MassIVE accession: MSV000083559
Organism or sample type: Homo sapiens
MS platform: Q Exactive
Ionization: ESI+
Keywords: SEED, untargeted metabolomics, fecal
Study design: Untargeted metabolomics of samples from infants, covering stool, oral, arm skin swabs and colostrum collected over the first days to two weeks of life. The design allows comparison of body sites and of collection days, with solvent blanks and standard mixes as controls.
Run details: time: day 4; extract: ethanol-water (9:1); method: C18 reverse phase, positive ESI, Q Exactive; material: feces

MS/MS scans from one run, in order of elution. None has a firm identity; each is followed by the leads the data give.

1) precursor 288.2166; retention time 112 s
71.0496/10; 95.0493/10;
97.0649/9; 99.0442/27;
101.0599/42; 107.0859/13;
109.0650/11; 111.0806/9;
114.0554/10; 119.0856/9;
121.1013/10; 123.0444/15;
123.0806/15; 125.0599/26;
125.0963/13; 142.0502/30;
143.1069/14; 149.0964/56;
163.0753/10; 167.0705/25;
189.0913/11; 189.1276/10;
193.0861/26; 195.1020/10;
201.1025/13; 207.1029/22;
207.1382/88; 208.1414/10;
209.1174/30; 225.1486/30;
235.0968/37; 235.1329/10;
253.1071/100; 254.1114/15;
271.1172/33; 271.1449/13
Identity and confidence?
Best ion formula, uncertain: C15H30NO4+.
Assigned peaks: m/z 225.1486 C13H21O3+ loss of C2H9NO | m/z 207.1382 C13H19O2+ loss of C2H11NO2 | m/z 189.1276 C13H17O+ loss of C2H13NO3 | m/z 149.0964 C10H13O+ | m/z 143.1069 C8H15O2+ | m/z 125.0963 C8H13O+ | m/z 125.0599 C7H9O2+ | m/z 123.0806 C8H11O+ | m/z 123.0444 C7H7O2+ | m/z 121.1013 C9H13+ | m/z 119.0856 C9H11+ | m/z 111.0806 C7H11O+ | m/z 109.0650 C7H9O+ | m/z 107.0859 C8H11+ | m/z 101.0599 C5H9O2+ | m/z 99.0442 C5H7O2+ | m/z 97.0649 C6H9O+ | m/z 95.0493 C6H7O+ | m/z 71.0496 C4H7O+

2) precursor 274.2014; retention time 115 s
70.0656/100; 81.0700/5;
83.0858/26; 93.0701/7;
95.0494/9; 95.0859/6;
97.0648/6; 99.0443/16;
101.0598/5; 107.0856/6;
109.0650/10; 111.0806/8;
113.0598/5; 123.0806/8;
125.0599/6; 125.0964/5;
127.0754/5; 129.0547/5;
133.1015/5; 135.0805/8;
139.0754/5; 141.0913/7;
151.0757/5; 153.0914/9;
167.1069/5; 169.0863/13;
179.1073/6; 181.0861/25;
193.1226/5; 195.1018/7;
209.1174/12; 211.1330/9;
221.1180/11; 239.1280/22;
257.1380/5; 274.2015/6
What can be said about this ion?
Best ion formula, uncertain: C14H28NO4+.
Assigned peaks: m/z 274.2015 C14H28NO4+ (precursor) | m/z 211.1330 C12H19O3+ loss of C2H9NO | m/z 193.1226 C12H17O2+ loss of C2H11NO2 | m/z 179.1073 C11H15O2+ loss of C3H13NO2 | m/z 141.0913 C8H13O2+ | m/z 139.0754 C8H11O2+ | m/z 135.0805 C9H11O+ | m/z 133.1015 C10H13+ | m/z 129.0547 C6H9O3+ | m/z 127.0754 C7H11O2+ | m/z 125.0964 C8H13O+ | m/z 125.0599 C7H9O2+ | m/z 123.0806 C8H11O+ | m/z 113.0598 C6H9O2+ | m/z 111.0806 C7H11O+ | m/z 109.0650 C7H9O+ | m/z 107.0856 C8H11+ | m/z 101.0598 C5H9O2+ | m/z 99.0443 C5H7O2+ | m/z 97.0648 C6H9O+ | m/z 95.0859 C7H11+ | m/z 95.0494 C6H7O+ | m/z 93.0701 C7H9+ | m/z 83.0858 C6H11+ | m/z 81.0700 C6H9+

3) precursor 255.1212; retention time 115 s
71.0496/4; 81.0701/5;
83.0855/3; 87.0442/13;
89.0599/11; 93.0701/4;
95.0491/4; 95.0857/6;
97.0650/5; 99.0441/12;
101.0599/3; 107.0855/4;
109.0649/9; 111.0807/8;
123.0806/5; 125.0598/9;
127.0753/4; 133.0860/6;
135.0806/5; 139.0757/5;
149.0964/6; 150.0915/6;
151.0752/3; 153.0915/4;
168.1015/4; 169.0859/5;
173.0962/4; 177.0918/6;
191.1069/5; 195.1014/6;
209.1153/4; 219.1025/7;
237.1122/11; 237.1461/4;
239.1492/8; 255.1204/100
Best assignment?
Losses from the precursor: CH2O2 to 209.1153. By mass alone: 107.0855 C8H11+, 95.0857 C7H11+, 93.0701 C7H9+, 89.0599 C4H9O2+, 87.0442 C4H7O2+, 83.0855 C6H11+, 81.0701 C6H9+, 71.0496 C4H7O+. Often a marker: 89.0599 (polyethylene glycol unit); isomers are possible.

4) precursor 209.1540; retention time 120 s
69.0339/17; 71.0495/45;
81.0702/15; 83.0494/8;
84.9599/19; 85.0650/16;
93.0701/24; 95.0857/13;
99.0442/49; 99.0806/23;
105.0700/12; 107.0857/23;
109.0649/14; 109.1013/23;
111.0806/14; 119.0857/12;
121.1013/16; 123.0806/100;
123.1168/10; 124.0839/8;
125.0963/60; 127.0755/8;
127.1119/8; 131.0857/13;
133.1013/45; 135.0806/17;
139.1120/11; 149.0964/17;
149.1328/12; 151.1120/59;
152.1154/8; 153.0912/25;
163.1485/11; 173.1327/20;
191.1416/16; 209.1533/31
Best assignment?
Ion C13H21O2+, likely [M+H]+ of C13H20O2; structure open.
Assigned peaks: m/z 209.1533 C13H21O2+ (precursor) | m/z 173.1327 C13H17+ loss of 2 H2O | m/z 163.1485 C12H19+ loss of CH2O2 | m/z 153.0912 C9H13O2+ loss of C4H8 | m/z 151.1120 C10H15O+ loss of C3H6O | m/z 149.1328 C11H17+ loss of C2H4O2 | m/z 149.0964 C10H13O+ loss of C3H8O | m/z 139.1120 C9H15O+ loss of C4H6O | m/z 135.0806 C9H11O+ loss of C4H10O | m/z 133.1013 C10H13+ loss of C3H8O2 | m/z 131.0857 C10H11+ loss of C3H10O2 | m/z 127.1119 C8H15O+ loss of C5H6O | m/z 127.0755 C7H11O2+ loss of C6H10 | m/z 125.0963 C8H13O+ loss of C5H8O | m/z 123.1168 C9H15+ loss of C4H6O2 | m/z 123.0806 C8H11O+ loss of C5H10O | m/z 121.1013 C9H13+ loss of C4H8O2 | m/z 119.0857 C9H11+ loss of C4H10O2 | m/z 111.0806 C7H11O+ loss of C6H10O | m/z 109.1013 C8H13+ | m/z 109.0649 C7H9O+ | m/z 107.0857 C8H11+ | m/z 105.0700 C8H9+ | m/z 99.0806 C6H11O+ | m/z 99.0442 C5H7O2+ | m/z 95.0857 C7H11+ | m/z 93.0701 C7H9+ | m/z 85.0650 C5H9O+ | m/z 83.0494 C5H7O+ | m/z 81.0702 C6H9+ | m/z 71.0495 C4H7O+ | m/z 69.0339 C4H5O+
Ranked candidates for C13H20O2 [M+H]+: CC(=O)C=CC12OC1(C)CCCC2(C)C (0.13) | 3,5,5-trimethyl-4-(3-oxobutyl)cyclohex-2-en-1-one, CC(=O)CCC1C(C)=CC(=O)CC1(C)C (0.09) | something else (0.78)

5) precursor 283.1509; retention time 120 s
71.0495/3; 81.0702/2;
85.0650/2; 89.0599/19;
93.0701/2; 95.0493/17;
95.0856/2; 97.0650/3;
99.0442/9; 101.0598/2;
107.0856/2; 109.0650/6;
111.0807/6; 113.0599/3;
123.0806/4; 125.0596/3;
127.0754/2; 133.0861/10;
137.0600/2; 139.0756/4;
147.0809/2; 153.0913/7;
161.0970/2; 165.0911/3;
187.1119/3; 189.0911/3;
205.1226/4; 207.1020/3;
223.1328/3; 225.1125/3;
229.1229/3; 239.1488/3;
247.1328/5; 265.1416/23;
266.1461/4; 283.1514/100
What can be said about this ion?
Ion C13H24NaO5+, likely [M+Na]+ of C13H24O5; structure open. This scan alone may not settle the call.
Assigned peaks: m/z 283.1514 C13H24NaO5+ (precursor) | m/z 265.1416 C13H22NaO4+ loss of H2O | m/z 223.1328 C13H19O3+ loss of H5NaO2 | m/z 205.1226 C13H17O2+ loss of H7NaO3 | m/z 187.1119 C13H15O+ loss of H9NaO4 | m/z 165.0911 C10H13O2+ | m/z 161.0970 C11H13O+ | m/z 153.0913 C9H13O2+ | m/z 147.0809 C10H11O+ | m/z 139.0756 C8H11O2+ | m/z 137.0600 C8H9O2+ | m/z 133.0861 C6H13O3+ | m/z 127.0754 C7H11O2+ | m/z 125.0596 C7H9O2+ | m/z 123.0806 C8H11O+ | m/z 113.0599 C6H9O2+ | m/z 111.0807 C7H11O+ | m/z 109.0650 C7H9O+ | m/z 107.0856 C8H11+ | m/z 101.0598 C5H9O2+ | m/z 99.0442 C5H7O2+ | m/z 97.0650 C6H9O+ | m/z 95.0856 C7H11+ | m/z 95.0493 C6H7O+ | m/z 93.0701 C7H9+ | m/z 89.0599 C4H9O2+ | m/z 85.0650 C5H9O+ | m/z 81.0702 C6H9+ | m/z 71.0495 C4H7O+

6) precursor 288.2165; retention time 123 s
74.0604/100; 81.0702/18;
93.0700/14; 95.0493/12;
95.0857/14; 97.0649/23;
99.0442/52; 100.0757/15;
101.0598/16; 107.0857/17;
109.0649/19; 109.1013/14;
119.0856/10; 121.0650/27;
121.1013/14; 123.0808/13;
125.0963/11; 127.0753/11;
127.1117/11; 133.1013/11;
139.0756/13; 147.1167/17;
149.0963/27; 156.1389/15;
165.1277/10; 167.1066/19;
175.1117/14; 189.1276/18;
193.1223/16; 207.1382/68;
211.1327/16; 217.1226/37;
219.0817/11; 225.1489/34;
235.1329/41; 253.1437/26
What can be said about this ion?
Best ion formula, uncertain: C15H30NO4+. This scan alone may not settle the call.
Assigned peaks: m/z 225.1489 C13H21O3+ loss of C2H9NO | m/z 211.1327 C12H19O3+ loss of C3H11NO | m/z 207.1382 C13H19O2+ loss of C2H11NO2 | m/z 193.1223 C12H17O2+ loss of C3H13NO2 | m/z 189.1276 C13H17O+ loss of C2H13NO3 | m/z 175.1117 C12H15O+ | m/z 156.1389 C9H18NO+ | m/z 149.0963 C10H13O+ | m/z 147.1167 C11H15+ | m/z 139.0756 C8H11O2+ | m/z 133.1013 C10H13+ | m/z 127.1117 C8H15O+ | m/z 127.0753 C7H11O2+ | m/z 125.0963 C8H13O+ | m/z 123.0808 C8H11O+ | m/z 121.1013 C9H13+ | m/z 121.0650 C8H9O+ | m/z 119.0856 C9H11+ | m/z 109.1013 C8H13+ | m/z 109.0649 C7H9O+ | m/z 107.0857 C8H11+ | m/z 101.0598 C5H9O2+ | m/z 99.0442 C5H7O2+ | m/z 97.0649 C6H9O+ | m/z 95.0857 C7H11+ | m/z 95.0493 C6H7O+ | m/z 93.0700 C7H9+ | m/z 81.0702 C6H9+

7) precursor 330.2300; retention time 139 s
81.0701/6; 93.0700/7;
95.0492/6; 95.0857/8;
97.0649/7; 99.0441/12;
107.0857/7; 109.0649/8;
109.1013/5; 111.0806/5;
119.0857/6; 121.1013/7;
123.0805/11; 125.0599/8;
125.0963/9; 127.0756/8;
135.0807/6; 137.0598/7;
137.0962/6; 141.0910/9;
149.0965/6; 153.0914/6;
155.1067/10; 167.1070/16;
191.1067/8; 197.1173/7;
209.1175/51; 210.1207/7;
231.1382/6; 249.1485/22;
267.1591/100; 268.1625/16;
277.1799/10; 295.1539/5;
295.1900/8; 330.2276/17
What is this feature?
Ion C17H32NO5+, likely [M+NH4]+ of C17H28O5; structure open.
Assigned peaks: m/z 330.2276 C17H32NO5+ (precursor) | m/z 295.1900 C17H27O4+ loss of H2O + NH3 | m/z 277.1799 C17H25O3+ loss of 2 H2O + NH3 | m/z 267.1591 C15H23O4+ loss of C2H9NO | m/z 249.1485 C15H21O3+ loss of C2H11NO2 | m/z 231.1382 C15H19O2+ loss of C2H13NO3 | m/z 197.1173 C11H17O3+ | m/z 167.1070 C10H15O2+ | m/z 155.1067 C9H15O2+ | m/z 153.0914 C9H13O2+ | m/z 149.0965 C10H13O+ | m/z 141.0910 C8H13O2+ | m/z 137.0962 C9H13O+ | m/z 137.0598 C8H9O2+ | m/z 135.0807 C9H11O+ | m/z 127.0756 C7H11O2+ | m/z 125.0963 C8H13O+ | m/z 125.0599 C7H9O2+ | m/z 123.0805 C8H11O+ | m/z 121.1013 C9H13+ | m/z 119.0857 C9H11+ | m/z 111.0806 C7H11O+ | m/z 109.1013 C8H13+ | m/z 109.0649 C7H9O+ | m/z 107.0857 C8H11+ | m/z 99.0441 C5H7O2+ | m/z 97.0649 C6H9O+ | m/z 95.0857 C7H11+ | m/z 95.0492 C6H7O+ | m/z 93.0700 C7H9+ | m/z 81.0701 C6H9+
Ranked candidates for C17H28O5 [M+NH4]+: Arteether, CCOC1OC2OC3(C)CCC4C(C)CCC(C1C)C24OO3 (0.23) | something else (0.77)

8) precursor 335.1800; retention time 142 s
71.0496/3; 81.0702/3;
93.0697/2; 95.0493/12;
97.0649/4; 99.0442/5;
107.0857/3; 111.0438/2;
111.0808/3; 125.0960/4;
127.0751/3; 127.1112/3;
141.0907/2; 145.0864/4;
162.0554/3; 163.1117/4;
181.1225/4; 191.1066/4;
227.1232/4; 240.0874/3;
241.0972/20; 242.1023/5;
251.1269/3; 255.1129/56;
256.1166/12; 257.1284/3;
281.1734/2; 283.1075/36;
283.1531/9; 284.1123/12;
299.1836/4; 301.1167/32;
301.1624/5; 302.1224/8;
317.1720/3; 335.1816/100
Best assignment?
By mass alone: 107.0857 C8H11+, 81.0702 C6H9+, 71.0496 C4H7O+.

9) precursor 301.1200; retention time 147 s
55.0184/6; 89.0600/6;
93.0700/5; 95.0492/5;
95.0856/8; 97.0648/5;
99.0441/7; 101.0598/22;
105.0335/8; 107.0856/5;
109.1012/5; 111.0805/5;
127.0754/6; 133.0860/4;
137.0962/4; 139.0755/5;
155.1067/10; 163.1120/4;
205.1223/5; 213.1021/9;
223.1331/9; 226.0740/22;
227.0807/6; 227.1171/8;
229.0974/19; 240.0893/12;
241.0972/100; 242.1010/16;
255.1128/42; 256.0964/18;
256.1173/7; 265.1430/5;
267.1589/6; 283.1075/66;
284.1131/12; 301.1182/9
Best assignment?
Ion C16H17N2O4+, likely [M+H]+ of C16H16N2O4; structure open.
Assigned peaks: m/z 301.1182 C16H17N2O4+ (precursor) | m/z 283.1075 C16H15N2O3+ loss of H2O | m/z 256.0964 C15H14NO3+ loss of CH3NO | m/z 255.1128 C15H15N2O2+ loss of CH2O2 | m/z 241.0972 C14H13N2O2+ loss of C2H4O2 | m/z 240.0893 C14H12N2O2+• | m/z 229.0974 C13H13N2O2+ loss of C3H4O2 | m/z 227.1171 C14H15N2O+ loss of C2H2O3 | m/z 227.0807 C13H11N2O2+ loss of C3H6O2 | m/z 226.0740 C13H10N2O2+• | m/z 213.1021 C13H13N2O+ loss of C3H4O3 | m/z 205.1223 C13H17O2+ loss of C3N2O2 | m/z 139.0755 C8H11O2+ | m/z 137.0962 C9H13O+ | m/z 127.0754 C7H11O2+ | m/z 111.0805 C7H11O+ | m/z 109.1012 C8H13+ | m/z 107.0856 C8H11+ | m/z 105.0335 C7H5O+ | m/z 101.0598 C5H9O2+ | m/z 99.0441 C5H7O2+ | m/z 97.0648 C6H9O+ | m/z 95.0856 C7H11+ | m/z 95.0492 C6H7O+ | m/z 93.0700 C7H9+ | m/z 55.0184 C3H3O+

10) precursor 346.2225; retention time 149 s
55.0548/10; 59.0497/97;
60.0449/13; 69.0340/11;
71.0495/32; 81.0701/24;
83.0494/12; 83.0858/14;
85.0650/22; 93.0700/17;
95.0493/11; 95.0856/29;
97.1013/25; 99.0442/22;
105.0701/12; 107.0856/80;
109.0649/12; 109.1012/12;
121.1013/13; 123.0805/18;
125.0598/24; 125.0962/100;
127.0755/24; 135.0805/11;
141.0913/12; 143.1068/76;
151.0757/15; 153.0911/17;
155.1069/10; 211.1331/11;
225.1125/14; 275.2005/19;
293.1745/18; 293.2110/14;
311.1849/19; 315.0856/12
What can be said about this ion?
Ion C17H32NO6+, likely [M+NH4]+ of C17H28O6; structure open.
Assigned peaks: m/z 311.1849 C17H27O5+ loss of H2O + NH3 | m/z 293.1745 C17H25O4+ loss of 2 H2O + NH3 | m/z 211.1331 C12H19O3+ | m/z 155.1069 C9H15O2+ | m/z 153.0911 C9H13O2+ | m/z 151.0757 C9H11O2+ | m/z 143.1068 C8H15O2+ | m/z 141.0913 C8H13O2+ | m/z 135.0805 C9H11O+ | m/z 127.0755 C7H11O2+ | m/z 125.0962 C8H13O+ | m/z 125.0598 C7H9O2+ | m/z 123.0805 C8H11O+ | m/z 121.1013 C9H13+ | m/z 109.1012 C8H13+ | m/z 109.0649 C7H9O+ | m/z 107.0856 C8H11+ | m/z 105.0701 C8H9+ | m/z 99.0442 C5H7O2+ | m/z 97.1013 C7H13+ | m/z 95.0856 C7H11+ | m/z 95.0493 C6H7O+ | m/z 93.0700 C7H9+ | m/z 85.0650 C5H9O+ | m/z 83.0858 C6H11+ | m/z 83.0494 C5H7O+ | m/z 81.0701 C6H9+ | m/z 71.0495 C4H7O+ | m/z 69.0340 C4H5O+ | m/z 59.0497 C3H7O+ | m/z 55.0548 C4H7+

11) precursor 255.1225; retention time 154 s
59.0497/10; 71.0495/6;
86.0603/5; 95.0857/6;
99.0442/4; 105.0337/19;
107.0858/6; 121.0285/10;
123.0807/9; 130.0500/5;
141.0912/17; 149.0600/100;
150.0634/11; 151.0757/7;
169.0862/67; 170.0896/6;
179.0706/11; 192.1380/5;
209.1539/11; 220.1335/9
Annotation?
Tentatively 2-[2-(2-hydroxyethoxy)ethoxy]ethyl benzoate, O=C(OCCOCCOCCO)c1ccccc1 (C13H18O5, [M+H]+). Likely class: Benzene and substituted derivatives.
Assigned peaks: m/z 179.0706 C10H11O3+ loss of C3H8O2 | m/z 169.0862 C9H13O3+ loss of C4H6O2 | m/z 151.0757 C9H11O2+ | m/z 149.0600 C9H9O2+ | m/z 141.0912 C8H13O2+ | m/z 123.0807 C8H11O+ | m/z 121.0285 C7H5O2+ | m/z 107.0858 C8H11+ | m/z 105.0337 C7H5O+ | m/z 99.0442 C5H7O2+ | m/z 95.0857 C7H11+ | m/z 71.0495 C4H7O+ | m/z 59.0497 C3H7O+
Ranked candidates for C13H18O5 [M+H]+: 2-[2-(2-hydroxyethoxy)ethoxy]ethyl benzoate, O=C(OCCOCCOCCO)c1ccccc1 (0.59) | something else (0.41)

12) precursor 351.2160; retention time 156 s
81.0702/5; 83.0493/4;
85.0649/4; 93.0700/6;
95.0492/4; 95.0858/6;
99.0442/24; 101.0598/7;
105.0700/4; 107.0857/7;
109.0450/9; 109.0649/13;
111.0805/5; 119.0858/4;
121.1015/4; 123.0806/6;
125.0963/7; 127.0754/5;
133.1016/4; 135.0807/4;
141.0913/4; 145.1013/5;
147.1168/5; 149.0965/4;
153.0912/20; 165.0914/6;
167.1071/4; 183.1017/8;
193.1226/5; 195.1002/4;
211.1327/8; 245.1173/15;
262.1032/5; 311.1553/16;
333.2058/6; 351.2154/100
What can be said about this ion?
The ion is C20H31O5+. This scan alone may not settle the call.
Assigned peaks: m/z 351.2154 C20H31O5+ (precursor) | m/z 333.2058 C20H29O4+ loss of H2O | m/z 211.1327 C12H19O3+ | m/z 193.1226 C12H17O2+ | m/z 183.1017 C10H15O3+ | m/z 167.1071 C10H15O2+ | m/z 165.0914 C10H13O2+ | m/z 153.0912 C9H13O2+ | m/z 149.0965 C10H13O+ | m/z 147.1168 C11H15+ | m/z 145.1013 C11H13+ | m/z 141.0913 C8H13O2+ | m/z 135.0807 C9H11O+ | m/z 133.1016 C10H13+ | m/z 127.0754 C7H11O2+ | m/z 125.0963 C8H13O+ | m/z 123.0806 C8H11O+ | m/z 121.1015 C9H13+ | m/z 119.0858 C9H11+ | m/z 111.0805 C7H11O+ | m/z 109.0649 C7H9O+ | m/z 107.0857 C8H11+ | m/z 105.0700 C8H9+ | m/z 101.0598 C5H9O2+ | m/z 99.0442 C5H7O2+ | m/z 95.0858 C7H11+ | m/z 95.0492 C6H7O+ | m/z 93.0700 C7H9+ | m/z 85.0649 C5H9O+ | m/z 83.0493 C5H7O+ | m/z 81.0702 C6H9+

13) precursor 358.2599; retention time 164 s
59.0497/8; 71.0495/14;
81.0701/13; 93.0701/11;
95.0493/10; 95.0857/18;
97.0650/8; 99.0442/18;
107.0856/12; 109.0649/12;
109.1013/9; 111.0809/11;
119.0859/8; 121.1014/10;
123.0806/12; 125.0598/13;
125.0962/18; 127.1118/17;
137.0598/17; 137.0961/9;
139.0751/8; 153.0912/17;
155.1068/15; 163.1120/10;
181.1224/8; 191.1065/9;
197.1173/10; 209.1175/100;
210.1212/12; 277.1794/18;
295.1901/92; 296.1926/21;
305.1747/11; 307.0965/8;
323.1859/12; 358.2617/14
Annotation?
Ion C19H36NO5+, likely [M+NH4]+ of C19H32O5; structure open. This scan alone may not settle the call.
Assigned peaks: m/z 358.2617 C19H36NO5+ (precursor) | m/z 295.1901 C17H27O4+ loss of C2H9NO | m/z 277.1794 C17H25O3+ loss of C2H11NO2 | m/z 197.1173 C11H17O3+ | m/z 191.1065 C12H15O2+ | m/z 181.1224 C11H17O2+ | m/z 163.1120 C11H15O+ | m/z 155.1068 C9H15O2+ | m/z 153.0912 C9H13O2+ | m/z 139.0751 C8H11O2+ | m/z 137.0961 C9H13O+ | m/z 137.0598 C8H9O2+ | m/z 127.1118 C8H15O+ | m/z 125.0962 C8H13O+ | m/z 125.0598 C7H9O2+ | m/z 123.0806 C8H11O+ | m/z 121.1014 C9H13+ | m/z 119.0859 C9H11+ | m/z 111.0809 C7H11O+ | m/z 109.1013 C8H13+ | m/z 109.0649 C7H9O+ | m/z 107.0856 C8H11+ | m/z 99.0442 C5H7O2+ | m/z 97.0650 C6H9O+ | m/z 95.0857 C7H11+ | m/z 95.0493 C6H7O+ | m/z 93.0701 C7H9+ | m/z 81.0701 C6H9+ | m/z 71.0495 C4H7O+ | m/z 59.0497 C3H7O+

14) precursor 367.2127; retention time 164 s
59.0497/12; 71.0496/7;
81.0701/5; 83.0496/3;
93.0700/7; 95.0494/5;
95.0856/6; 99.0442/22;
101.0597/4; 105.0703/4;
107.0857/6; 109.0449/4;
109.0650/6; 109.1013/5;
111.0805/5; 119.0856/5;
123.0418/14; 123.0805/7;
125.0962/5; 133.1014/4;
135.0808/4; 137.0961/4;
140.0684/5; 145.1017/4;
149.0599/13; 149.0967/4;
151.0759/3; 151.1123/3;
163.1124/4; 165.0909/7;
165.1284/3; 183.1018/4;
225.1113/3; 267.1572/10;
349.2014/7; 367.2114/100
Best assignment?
Ion C20H31O6+, likely [M+H]+ of C20H30O6; structure open. This scan alone may not settle the call.
Assigned peaks: m/z 367.2114 C20H31O6+ (precursor) | m/z 349.2014 C20H29O5+ loss of H2O | m/z 225.1113 C12H17O4+ | m/z 183.1018 C10H15O3+ | m/z 165.1284 C11H17O+ | m/z 165.0909 C10H13O2+ | m/z 163.1124 C11H15O+ | m/z 151.1123 C10H15O+ | m/z 151.0759 C9H11O2+ | m/z 149.0967 C10H13O+ | m/z 149.0599 C9H9O2+ | m/z 145.1017 C11H13+ | m/z 137.0961 C9H13O+ | m/z 135.0808 C9H11O+ | m/z 133.1014 C10H13+ | m/z 125.0962 C8H13O+ | m/z 123.0805 C8H11O+ | m/z 119.0856 C9H11+ | m/z 111.0805 C7H11O+ | m/z 109.1013 C8H13+ | m/z 109.0650 C7H9O+ | m/z 107.0857 C8H11+ | m/z 105.0703 C8H9+ | m/z 101.0597 C5H9O2+ | m/z 99.0442 C5H7O2+ | m/z 95.0856 C7H11+ | m/z 95.0494 C6H7O+ | m/z 93.0700 C7H9+ | m/z 83.0496 C5H7O+ | m/z 81.0701 C6H9+ | m/z 71.0496 C4H7O+ | m/z 59.0497 C3H7O+

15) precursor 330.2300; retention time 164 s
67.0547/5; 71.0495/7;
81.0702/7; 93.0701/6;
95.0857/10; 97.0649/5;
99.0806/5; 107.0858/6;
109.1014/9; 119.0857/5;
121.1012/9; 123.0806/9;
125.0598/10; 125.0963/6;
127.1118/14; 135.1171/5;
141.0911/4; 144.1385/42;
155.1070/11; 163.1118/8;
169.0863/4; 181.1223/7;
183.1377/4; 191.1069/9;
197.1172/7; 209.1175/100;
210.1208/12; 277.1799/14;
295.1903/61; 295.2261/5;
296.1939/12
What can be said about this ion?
The ion is C17H32NO5+.
Assigned peaks: m/z 295.1903 C17H27O4+ loss of H2O + NH3 | m/z 277.1799 C17H25O3+ loss of 2 H2O + NH3 | m/z 197.1172 C11H17O3+ | m/z 183.1377 C11H19O2+ | m/z 181.1223 C11H17O2+ | m/z 169.0863 C9H13O3+ | m/z 163.1118 C11H15O+ | m/z 155.1070 C9H15O2+ | m/z 141.0911 C8H13O2+ | m/z 135.1171 C10H15+ | m/z 127.1118 C8H15O+ | m/z 125.0963 C8H13O+ | m/z 125.0598 C7H9O2+ | m/z 123.0806 C8H11O+ | m/z 121.1012 C9H13+ | m/z 119.0857 C9H11+ | m/z 109.1014 C8H13+ | m/z 107.0858 C8H11+ | m/z 99.0806 C6H11O+ | m/z 97.0649 C6H9O+ | m/z 95.0857 C7H11+ | m/z 93.0701 C7H9+ | m/z 81.0702 C6H9+ | m/z 71.0495 C4H7O+ | m/z 67.0547 C5H7+

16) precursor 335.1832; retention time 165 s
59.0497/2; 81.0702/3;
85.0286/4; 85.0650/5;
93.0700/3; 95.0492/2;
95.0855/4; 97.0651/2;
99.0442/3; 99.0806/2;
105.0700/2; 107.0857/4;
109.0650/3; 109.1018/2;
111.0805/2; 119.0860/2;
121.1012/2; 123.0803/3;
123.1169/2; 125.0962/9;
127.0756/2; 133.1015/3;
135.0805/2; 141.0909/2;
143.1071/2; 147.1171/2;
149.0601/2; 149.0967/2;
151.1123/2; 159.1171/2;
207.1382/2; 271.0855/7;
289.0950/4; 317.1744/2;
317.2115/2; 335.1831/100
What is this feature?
Best ion formula, uncertain: C17H28NaO5+. This scan alone may not settle the call.
Assigned peaks: m/z 335.1831 C17H28NaO5+ (precursor) | m/z 317.1744 C17H26NaO4+ loss of H2O | m/z 207.1382 C13H19O2+ | m/z 159.1171 C12H15+ | m/z 151.1123 C10H15O+ | m/z 149.0967 C10H13O+ | m/z 149.0601 C9H9O2+ | m/z 147.1171 C11H15+ | m/z 143.1071 C8H15O2+ | m/z 141.0909 C8H13O2+ | m/z 135.0805 C9H11O+ | m/z 133.1015 C10H13+ | m/z 127.0756 C7H11O2+ | m/z 125.0962 C8H13O+ | m/z 123.1169 C9H15+ | m/z 123.0803 C8H11O+ | m/z 121.1012 C9H13+ | m/z 119.0860 C9H11+ | m/z 111.0805 C7H11O+ | m/z 109.1018 C8H13+ | m/z 109.0650 C7H9O+ | m/z 107.0857 C8H11+ | m/z 105.0700 C8H9+ | m/z 99.0806 C6H11O+ | m/z 99.0442 C5H7O2+ | m/z 97.0651 C6H9O+ | m/z 95.0855 C7H11+ | m/z 95.0492 C6H7O+ | m/z 93.0700 C7H9+ | m/z 85.0650 C5H9O+ | m/z 85.0286 C4H5O2+ | m/z 81.0702 C6H9+ | m/z 59.0497 C3H7O+
